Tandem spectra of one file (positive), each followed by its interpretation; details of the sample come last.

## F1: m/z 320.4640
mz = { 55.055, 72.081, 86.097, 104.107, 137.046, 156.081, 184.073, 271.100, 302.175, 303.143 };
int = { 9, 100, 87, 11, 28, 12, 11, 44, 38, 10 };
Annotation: Low-mass fragments fit 104.107 C5H14NO+, 86.097 C5H12N+, 72.081 C4H10N+, 55.055 C4H7+. Formula: undetermined. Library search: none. Elutes at 200 s.

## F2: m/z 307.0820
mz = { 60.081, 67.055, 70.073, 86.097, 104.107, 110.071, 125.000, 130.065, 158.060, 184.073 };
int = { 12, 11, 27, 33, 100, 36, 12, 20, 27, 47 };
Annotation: Low-mass fragments fit 104.107 C5H14NO+, 86.097 C5H12N+, 67.055 C5H7+, 60.081 C3H10N+. Formula: undetermined. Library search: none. Elutes at 200 s.

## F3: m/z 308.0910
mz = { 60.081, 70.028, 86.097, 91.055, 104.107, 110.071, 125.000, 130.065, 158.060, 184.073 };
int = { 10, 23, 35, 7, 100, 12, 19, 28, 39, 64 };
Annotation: Low-mass fragments fit 104.107 C5H14NO+, 91.055 C7H7+, 86.097 C5H12N+, 70.028 C3H4NO+, 60.081 C3H10N+. Candidate ion formulas, none certain: C10H18N3O6S+ (87% of fragment height). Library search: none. Elutes at 201 s.

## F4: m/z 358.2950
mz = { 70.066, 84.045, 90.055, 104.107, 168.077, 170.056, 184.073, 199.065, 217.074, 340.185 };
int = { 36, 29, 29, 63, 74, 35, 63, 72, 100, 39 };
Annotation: Low-mass fragments fit 104.107 C5H14NO+, 90.055 C3H8NO2+, 84.045 C4H6NO+, 70.066 C4H8N+. Formula: undetermined. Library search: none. Elutes at 201 s.

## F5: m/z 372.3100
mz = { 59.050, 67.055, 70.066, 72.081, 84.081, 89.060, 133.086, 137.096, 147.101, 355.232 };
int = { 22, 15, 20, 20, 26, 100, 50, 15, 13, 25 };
ann = ["C3H7O+", "C5H7+", "C4H8N+", "C4H10N+", "C5H10N+", "", "", "C9H13O+", "C7H15O3+", ""]
Annotation: Best ion formula, uncertain: C21H42NO4+. (p = 0.60). Elutes at 201 s.

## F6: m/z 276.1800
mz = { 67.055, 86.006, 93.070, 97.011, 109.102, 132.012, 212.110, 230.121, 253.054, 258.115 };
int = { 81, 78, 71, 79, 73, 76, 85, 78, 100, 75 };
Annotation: Ion formula C13H26NO5+; adduct and structure open. A better scan would help confirm this. Elutes at 201 s.

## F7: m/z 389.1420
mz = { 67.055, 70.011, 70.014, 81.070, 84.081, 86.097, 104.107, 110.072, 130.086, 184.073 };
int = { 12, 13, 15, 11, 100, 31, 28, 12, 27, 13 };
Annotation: Low-mass fragments fit 104.107 C5H14NO+, 86.097 C5H12N+, 84.081 C5H10N+, 81.070 C6H9+, 67.055 C5H7+. Formula: undetermined. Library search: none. Elutes at 201 s.

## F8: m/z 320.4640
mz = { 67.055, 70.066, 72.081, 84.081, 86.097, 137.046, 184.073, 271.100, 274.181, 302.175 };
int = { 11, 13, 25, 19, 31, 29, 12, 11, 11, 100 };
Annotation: Low-mass fragments fit 86.097 C5H12N+, 84.081 C5H10N+, 72.081 C4H10N+, 70.066 C4H8N+, 67.055 C5H7+. Formula: undetermined. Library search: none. Elutes at 201 s.

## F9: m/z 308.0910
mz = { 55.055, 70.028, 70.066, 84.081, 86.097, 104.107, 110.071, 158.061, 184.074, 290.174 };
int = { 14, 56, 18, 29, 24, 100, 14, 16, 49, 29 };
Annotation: Candidate ion formulas, none certain: C18H14NO4+ (81% of fragment height); C10H18N3O6S+ (87% of fragment height). Under C18H14NO4+: fragments: 158.061 C10H8NO+, 70.028 C3H4NO+, 55.055 C4H7+. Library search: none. Elutes at 202 s.

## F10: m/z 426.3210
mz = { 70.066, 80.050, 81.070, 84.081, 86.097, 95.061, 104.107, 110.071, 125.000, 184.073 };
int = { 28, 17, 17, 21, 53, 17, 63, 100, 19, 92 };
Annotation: Low-mass fragments fit 104.107 C5H14NO+, 95.061 C5H7N2+, 86.097 C5H12N+, 84.081 C5H10N+, 81.070 C6H9+, 80.050 C5H6N+, 70.066 C4H8N+. Formula: undetermined. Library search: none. Elutes at 202 s.

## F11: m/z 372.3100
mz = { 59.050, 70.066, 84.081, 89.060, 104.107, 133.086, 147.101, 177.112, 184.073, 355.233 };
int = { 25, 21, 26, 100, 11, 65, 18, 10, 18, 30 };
ann = ["C3H7O+", "C4H8N+", "C5H10N+", "", "C5H14NO+", "", "C7H15O3+", "", "", ""]
Annotation: Best ion formula, uncertain: C21H42NO4+. (p = 0.60). Elutes at 202 s.

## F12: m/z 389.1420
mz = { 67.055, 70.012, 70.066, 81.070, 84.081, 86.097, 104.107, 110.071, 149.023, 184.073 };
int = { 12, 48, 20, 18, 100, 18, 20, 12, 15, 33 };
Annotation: Low-mass fragments fit 104.107 C5H14NO+, 86.097 C5H12N+, 84.081 C5H10N+, 81.070 C6H9+, 70.066 C4H8N+, 67.055 C5H7+. Formula: undetermined. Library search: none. Elutes at 203 s.

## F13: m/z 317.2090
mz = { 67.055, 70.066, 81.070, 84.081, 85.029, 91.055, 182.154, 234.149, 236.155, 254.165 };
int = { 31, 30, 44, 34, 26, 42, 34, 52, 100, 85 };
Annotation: Low-mass fragments fit 91.055 C7H7+, 85.029 C4H5O2+, 84.081 C5H10N+, 81.070 C6H9+, 70.066 C4H8N+, 67.055 C5H7+. Formula: undetermined. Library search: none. Elutes at 204 s.

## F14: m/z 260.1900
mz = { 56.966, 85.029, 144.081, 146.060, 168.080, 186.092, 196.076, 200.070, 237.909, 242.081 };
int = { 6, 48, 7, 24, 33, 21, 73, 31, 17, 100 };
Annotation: Formula: undetermined. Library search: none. Elutes at 204 s.

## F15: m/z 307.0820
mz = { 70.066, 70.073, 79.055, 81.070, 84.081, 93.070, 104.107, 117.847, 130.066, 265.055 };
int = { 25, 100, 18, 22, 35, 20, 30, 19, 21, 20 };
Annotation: Low-mass fragments fit 130.066 C9H8N+, 104.107 C5H14NO+, 93.070 C7H9+, 84.081 C5H10N+, 81.070 C6H9+, 79.055 C6H7+, 70.066 C4H8N+. Formula: undetermined. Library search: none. Elutes at 205 s.

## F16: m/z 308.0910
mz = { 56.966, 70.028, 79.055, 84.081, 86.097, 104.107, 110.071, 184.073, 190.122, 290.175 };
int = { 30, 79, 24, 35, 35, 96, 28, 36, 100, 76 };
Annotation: Low-mass fragments fit 104.107 C5H14NO+, 86.097 C5H12N+, 84.081 C5H10N+, 79.055 C6H7+, 70.028 C3H4NO+. Formula: undetermined. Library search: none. Elutes at 205 s.

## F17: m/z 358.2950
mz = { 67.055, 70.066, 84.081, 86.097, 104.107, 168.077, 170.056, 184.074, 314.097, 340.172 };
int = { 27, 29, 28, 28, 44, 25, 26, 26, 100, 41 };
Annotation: Best ion formula, uncertain: C20H40NO4+. A better scan would help confirm this. Elutes at 205 s.

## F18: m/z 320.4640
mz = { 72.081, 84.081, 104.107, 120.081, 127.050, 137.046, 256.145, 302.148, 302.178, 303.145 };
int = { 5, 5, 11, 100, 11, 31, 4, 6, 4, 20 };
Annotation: Low-mass fragments fit 120.081 C8H10N+, 104.107 C5H14NO+, 72.081 C4H10N+. Formula: undetermined. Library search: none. Elutes at 206 s.

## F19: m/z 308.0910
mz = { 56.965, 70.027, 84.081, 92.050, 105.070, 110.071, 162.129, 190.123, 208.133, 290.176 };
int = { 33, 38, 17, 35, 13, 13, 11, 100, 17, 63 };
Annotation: Best ion formula, uncertain: C17H11N5Na+. A better scan would help confirm this. Elutes at 207 s.

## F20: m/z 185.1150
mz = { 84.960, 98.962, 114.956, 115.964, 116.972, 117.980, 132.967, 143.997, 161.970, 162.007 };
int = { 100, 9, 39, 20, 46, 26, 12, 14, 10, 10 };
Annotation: Likely inorganic or metal-containing ion. A better scan would help confirm this. (p = 0.78). Elutes at 207 s.

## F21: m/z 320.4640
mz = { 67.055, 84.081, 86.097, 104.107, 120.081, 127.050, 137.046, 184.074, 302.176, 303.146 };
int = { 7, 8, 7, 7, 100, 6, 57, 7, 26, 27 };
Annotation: Low-mass fragments fit 104.107 C5H14NO+, 86.097 C5H12N+, 84.081 C5H10N+, 67.055 C5H7+. Formula: undetermined. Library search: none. Elutes at 207 s.

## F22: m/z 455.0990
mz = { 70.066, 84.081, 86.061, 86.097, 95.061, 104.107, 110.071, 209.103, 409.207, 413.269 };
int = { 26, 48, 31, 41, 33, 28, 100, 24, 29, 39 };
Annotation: Low-mass fragments fit 104.107 C5H14NO+, 95.061 C5H7N2+, 86.097 C5H12N+, 86.061 C4H8NO+, 84.081 C5H10N+, 70.066 C4H8N+. Formula: undetermined. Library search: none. Elutes at 208 s.

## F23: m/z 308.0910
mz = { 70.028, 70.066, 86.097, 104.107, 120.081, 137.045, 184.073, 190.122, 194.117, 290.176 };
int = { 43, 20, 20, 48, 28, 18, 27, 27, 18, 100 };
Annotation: Best ion formula, uncertain: C17H11N5Na+. A better scan would help confirm this. Elutes at 208 s.

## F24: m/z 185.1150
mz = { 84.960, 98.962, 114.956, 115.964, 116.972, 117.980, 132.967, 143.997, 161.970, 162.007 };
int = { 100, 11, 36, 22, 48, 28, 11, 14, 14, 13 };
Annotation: Likely inorganic or metal-containing ion. A better scan would help confirm this. (p = 0.78). Elutes at 209 s.

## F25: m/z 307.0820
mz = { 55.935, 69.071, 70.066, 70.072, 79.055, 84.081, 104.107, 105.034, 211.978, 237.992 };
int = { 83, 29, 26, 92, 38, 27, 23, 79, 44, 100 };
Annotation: Low-mass fragments fit 104.107 C5H14NO+, 84.081 C5H10N+, 79.055 C6H7+, 70.066 C4H8N+, 69.071 C5H9+. Formula: undetermined. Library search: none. Elutes at 210 s.

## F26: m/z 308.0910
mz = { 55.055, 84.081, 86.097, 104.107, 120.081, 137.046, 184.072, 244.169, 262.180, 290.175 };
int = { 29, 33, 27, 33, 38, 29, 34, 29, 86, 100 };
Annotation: Low-mass fragments fit 120.081 C8H10N+, 104.107 C5H14NO+, 86.097 C5H12N+, 84.081 C5H10N+, 55.055 C4H7+. Formula: undetermined. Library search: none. Elutes at 210 s.

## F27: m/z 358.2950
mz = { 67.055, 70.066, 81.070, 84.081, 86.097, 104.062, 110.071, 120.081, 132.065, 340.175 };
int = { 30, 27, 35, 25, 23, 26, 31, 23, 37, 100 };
ann = ["C5H7+", "C4H8N+", "C6H9+", "C5H10N+", "C5H12N+", "", "", "C8H10N+", "C5H10NO3+", ""]
Annotation: Best ion formula, uncertain: C20H40NO4+. A better scan would help confirm this. (p = 0.78). Elutes at 210 s.

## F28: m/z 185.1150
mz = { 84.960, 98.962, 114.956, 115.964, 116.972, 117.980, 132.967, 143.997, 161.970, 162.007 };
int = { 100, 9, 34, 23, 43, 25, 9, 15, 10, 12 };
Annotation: Likely inorganic or metal-containing ion. A better scan would help confirm this. (p = 0.78). Elutes at 210 s.

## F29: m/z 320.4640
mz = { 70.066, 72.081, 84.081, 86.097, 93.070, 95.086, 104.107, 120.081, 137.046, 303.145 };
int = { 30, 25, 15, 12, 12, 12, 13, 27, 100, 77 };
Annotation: Low-mass fragments fit 120.081 C8H10N+, 104.107 C5H14NO+, 95.086 C7H11+, 93.070 C7H9+, 86.097 C5H12N+, 84.081 C5H10N+, 72.081 C4H10N+, 70.066 C4H8N+. Formula: undetermined. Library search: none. Elutes at 211 s.

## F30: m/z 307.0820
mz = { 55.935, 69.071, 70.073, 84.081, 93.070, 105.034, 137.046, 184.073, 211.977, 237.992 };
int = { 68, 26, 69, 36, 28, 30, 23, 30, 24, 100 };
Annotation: Low-mass fragments fit 93.070 C7H9+, 84.081 C5H10N+, 69.071 C5H9+. Formula: undetermined. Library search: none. Elutes at 211 s.

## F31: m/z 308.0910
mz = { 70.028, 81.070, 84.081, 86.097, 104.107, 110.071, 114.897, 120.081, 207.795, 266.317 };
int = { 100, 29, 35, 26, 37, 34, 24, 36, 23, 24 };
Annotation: Best ion formula, uncertain: C17H11N5Na+. A better scan would help confirm this. Elutes at 211 s.

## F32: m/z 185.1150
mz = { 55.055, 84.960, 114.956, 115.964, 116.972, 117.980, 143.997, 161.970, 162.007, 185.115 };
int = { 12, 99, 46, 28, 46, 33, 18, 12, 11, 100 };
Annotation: Likely inorganic or metal-containing ion. A better scan would help confirm this. (p = 0.78). Elutes at 212 s.

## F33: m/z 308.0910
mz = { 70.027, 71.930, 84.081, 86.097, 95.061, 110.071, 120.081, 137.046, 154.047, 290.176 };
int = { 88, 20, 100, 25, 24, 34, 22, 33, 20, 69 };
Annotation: Best ion formula, uncertain: C17H11N5Na+. A better scan would help confirm this. Elutes at 213 s.

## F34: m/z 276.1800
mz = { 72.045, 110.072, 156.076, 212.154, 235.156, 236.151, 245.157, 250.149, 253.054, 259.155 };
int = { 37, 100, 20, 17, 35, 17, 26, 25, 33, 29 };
ann = ["C3H6NO+", "", "", "", "C11H23O5+ (C2H3N lost)", "C10H22NO5+ (C3H4 lost)", "", "", "", "C13H23O5+ (NH3 lost)"]
Annotation: Ion formula C13H26NO5+; adduct and structure open. A better scan would help confirm this. (p = 0.94). Elutes at 213 s.

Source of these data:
Organism: Papio
MS platform: Q Exactive
Preparation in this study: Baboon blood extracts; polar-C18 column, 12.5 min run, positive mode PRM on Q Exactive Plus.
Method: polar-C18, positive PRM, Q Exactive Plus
Material: blood
Dataset: Massive UTEP BB Pos PRM 04192019
Accession: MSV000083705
